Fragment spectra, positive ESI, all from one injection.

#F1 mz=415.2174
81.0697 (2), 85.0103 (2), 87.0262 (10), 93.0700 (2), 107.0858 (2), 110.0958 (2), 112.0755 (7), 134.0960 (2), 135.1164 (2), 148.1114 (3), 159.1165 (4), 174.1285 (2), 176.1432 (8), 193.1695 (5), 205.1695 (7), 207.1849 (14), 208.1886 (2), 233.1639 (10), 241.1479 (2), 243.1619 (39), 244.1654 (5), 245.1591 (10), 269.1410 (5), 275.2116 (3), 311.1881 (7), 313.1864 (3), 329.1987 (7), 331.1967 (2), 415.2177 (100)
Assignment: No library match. No confident formula. By mass alone: 159.1165 C12H15+, 148.1114 C10H14N+, 135.1164 C10H15+, 134.0960 C9H12N+, 112.0755 C6H10NO+, 81.0697 C6H9+. RT = 445 s

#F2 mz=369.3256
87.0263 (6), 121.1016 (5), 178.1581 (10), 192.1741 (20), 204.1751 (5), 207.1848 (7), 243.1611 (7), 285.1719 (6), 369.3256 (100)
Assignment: Ion C25H41N2+, likely [M+H]+ of C25H40N2; structure open. RT = 454 s.
Fragment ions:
- m/z 121.1016 C9H13+
- m/z 178.1581 C12H20N+
- m/z 192.1741 C13H22N+
- m/z 204.1751 C14H22N+
- m/z 207.1848 C13H23N2+
- m/z 369.3256 C25H41N2+ precursor
Ranked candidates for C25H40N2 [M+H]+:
- 1,3-bis(1-tricyclo[5.3.1.03,9]undecanyl)imidazolidine, C1CC2CC3CC(N4CCN(C56CC7CCCC(C5)C(C7)C6)C4)(C2)CC3C1: 17%
- 1,4-bis(2-adamantyl)-1,4-diazepane, C1CN(C2C3CC4CC(C3)CC2C4)CCN(C2C3CC4CC(C3)CC2C4)C1: 6%
- none of these: 77%

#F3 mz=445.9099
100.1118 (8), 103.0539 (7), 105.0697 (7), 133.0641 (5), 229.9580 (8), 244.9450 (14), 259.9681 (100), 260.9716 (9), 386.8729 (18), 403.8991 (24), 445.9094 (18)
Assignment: Reads as inorganic or metal-containing ion. RT = 460 s

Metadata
Species: Callyspongia (sponge)
Preparation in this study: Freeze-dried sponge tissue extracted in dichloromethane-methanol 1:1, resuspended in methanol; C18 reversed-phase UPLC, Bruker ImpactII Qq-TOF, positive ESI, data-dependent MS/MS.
Setting: Solomon Islands
Extract: dichloromethane-methanol (1:1)
Method: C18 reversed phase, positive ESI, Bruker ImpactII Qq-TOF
Material: frozen sponge tissue
Dataset: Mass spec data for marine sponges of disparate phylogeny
